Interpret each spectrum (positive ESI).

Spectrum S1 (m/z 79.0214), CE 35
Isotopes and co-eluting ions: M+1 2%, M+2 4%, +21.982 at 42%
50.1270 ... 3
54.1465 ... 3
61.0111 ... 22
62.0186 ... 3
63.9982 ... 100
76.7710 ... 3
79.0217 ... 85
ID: Best structure, with high confidence: Dimethyl sulfoxide, C[S+](C)[O-] (C2H6OS, [M+H]+). RT = 8.4 min.
Candidates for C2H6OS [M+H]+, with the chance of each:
- Dimethyl sulfoxide, C[S+](C)[O-] 90%
- other 10%
Peak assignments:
- m/z 61.0111 C2H5S+
- m/z 79.0217 C2H7OS+ precursor

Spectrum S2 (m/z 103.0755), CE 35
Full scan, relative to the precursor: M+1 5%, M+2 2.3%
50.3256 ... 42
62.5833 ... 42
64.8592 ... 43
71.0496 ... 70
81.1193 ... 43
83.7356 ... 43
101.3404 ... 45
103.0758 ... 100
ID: Composition C5H11O2+; not identified further. This scan alone may not settle the call. Much of the strong signal is not assigned to this ion. RT = 8.4 min

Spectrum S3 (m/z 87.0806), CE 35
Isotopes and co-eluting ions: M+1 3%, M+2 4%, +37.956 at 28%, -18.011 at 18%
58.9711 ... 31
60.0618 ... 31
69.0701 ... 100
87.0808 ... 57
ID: Ion C5H11O+, likely [M+H]+ of C5H10O; structure open. RT = 8.4 min.
Candidates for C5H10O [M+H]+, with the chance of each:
- Cyclopentanol, OC1CCCC1 33%
- 2-methyl-3-buten-2-ol, C=CC(C)(C)O 10%
- 2-Methyltetrahydrofuran, CC1CCCO1 5%
- other 52%
Peak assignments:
- m/z 69.0701 C5H9+
- m/z 87.0808 C5H11O+ precursor

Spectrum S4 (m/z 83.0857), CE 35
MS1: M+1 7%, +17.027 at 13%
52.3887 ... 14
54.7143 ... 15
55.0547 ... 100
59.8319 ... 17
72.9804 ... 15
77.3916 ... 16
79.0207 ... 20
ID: Composition C6H11+; not identified further. Possibly formed in the source. RT = 8.4 min.
Peak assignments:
- m/z 55.0547 C4H7+

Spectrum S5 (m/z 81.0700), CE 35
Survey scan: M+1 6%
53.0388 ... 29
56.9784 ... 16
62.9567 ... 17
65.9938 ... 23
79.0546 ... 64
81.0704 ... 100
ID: Composition C6H9+; not identified further. Possibly formed in the source. RT = 8.5 min

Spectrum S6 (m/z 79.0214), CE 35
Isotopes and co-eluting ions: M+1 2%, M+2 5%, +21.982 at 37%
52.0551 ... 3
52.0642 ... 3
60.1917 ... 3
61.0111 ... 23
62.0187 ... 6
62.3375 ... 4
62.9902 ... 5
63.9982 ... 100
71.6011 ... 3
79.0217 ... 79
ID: Likely Dimethyl sulfoxide, C[S+](C)[O-] (C2H6OS, [M+H]+). This scan alone may not settle the call. RT = 8.5 min.
Candidates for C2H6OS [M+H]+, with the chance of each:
- Dimethyl sulfoxide, C[S+](C)[O-] 84%
- other 16%
Peak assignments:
- m/z 61.0111 C2H5S+
- m/z 62.9902 CH3OS+
- m/z 79.0217 C2H7OS+ precursor

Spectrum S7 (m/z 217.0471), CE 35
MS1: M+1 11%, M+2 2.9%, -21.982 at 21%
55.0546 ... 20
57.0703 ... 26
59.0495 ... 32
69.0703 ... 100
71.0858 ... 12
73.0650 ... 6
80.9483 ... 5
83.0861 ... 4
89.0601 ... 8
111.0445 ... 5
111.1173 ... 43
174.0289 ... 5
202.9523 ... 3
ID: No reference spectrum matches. No confident formula. Low-mass fragments fit 111.0445 C6H7O2+, 89.0601 C4H9O2+, 73.0650 C4H9O+, 59.0495 C3H7O+, 57.0703 C4H9+, 55.0546 C4H7+. RT = 8.5 min

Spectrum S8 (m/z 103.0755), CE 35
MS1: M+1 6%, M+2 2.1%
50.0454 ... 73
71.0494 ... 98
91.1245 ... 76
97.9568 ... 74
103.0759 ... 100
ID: Ion C5H11O2+, likely [M+H]+ of C5H10O2; structure open. Much of the strong signal is not assigned to this ion. RT = 8.5 min

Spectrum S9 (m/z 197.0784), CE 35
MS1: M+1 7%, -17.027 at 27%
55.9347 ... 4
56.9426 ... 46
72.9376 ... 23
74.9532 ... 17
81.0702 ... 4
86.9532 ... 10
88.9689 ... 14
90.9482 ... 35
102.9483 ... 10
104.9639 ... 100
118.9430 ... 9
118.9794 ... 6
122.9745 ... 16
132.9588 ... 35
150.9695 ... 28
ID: Likely inorganic or metal-containing ion. RT = 8.5 min

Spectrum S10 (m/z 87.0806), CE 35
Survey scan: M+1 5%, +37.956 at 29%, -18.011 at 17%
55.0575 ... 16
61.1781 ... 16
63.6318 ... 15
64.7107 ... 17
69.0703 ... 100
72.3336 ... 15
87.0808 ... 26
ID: Ion C5H11O+, likely [M+H]+ of C5H10O; structure open. RT = 8.5 min.
Candidates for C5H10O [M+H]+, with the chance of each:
- Pentanal, CCCCC=O 20%
- Isovaleraldehyde, CC(C)CC=O 7%
- 2-methylbutanal, CCC(C)C=O 6%
- 2-methyl-3-buten-2-ol, C=CC(C)(C)O 5%
- other 62%
Peak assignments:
- m/z 69.0703 C5H9+
- m/z 87.0808 C5H11O+ precursor

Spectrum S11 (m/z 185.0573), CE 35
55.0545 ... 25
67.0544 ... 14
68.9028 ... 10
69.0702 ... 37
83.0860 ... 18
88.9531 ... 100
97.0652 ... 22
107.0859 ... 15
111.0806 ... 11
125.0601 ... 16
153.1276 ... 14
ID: Composition C10H10NaO2+; not identified further. Another ion of the same compound would help confirm this. Much of the strong signal is not assigned to this ion. The spectrum may be mixed. RT = 8.5 min

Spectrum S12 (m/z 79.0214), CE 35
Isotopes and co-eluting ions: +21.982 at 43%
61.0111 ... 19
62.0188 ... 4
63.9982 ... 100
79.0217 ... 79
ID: Best structure, with high confidence: Dimethyl sulfoxide, C[S+](C)[O-] (C2H6OS, [M+H]+). RT = 8.6 min.
Candidates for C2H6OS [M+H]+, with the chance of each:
- Dimethyl sulfoxide, C[S+](C)[O-] 90%
- other 10%
Peak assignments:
- m/z 61.0111 C2H5S+
- m/z 79.0217 C2H7OS+ precursor

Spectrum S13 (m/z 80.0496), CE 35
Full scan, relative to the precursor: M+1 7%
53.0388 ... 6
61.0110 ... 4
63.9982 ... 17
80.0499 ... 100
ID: Tentative composition C5H6N+. RT = 8.6 min

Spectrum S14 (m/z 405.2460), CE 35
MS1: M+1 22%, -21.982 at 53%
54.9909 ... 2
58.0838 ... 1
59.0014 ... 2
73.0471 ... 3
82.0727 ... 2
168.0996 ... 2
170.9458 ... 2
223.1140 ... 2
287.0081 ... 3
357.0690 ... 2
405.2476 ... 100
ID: Tentative composition C18H38NaO8+. Another ion of the same compound would help confirm this. RT = 8.6 min

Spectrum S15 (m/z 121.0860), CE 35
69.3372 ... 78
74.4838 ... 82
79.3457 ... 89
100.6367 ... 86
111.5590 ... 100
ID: Tentative composition C5H13O3+. This scan alone may not settle the call. Much of the strong signal is not assigned to this ion. The spectrum may be mixed. RT = 8.6 min

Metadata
Organism or sample type: Vibrio cholerae
Instrument: Thermo Fusion Orbitrap
Study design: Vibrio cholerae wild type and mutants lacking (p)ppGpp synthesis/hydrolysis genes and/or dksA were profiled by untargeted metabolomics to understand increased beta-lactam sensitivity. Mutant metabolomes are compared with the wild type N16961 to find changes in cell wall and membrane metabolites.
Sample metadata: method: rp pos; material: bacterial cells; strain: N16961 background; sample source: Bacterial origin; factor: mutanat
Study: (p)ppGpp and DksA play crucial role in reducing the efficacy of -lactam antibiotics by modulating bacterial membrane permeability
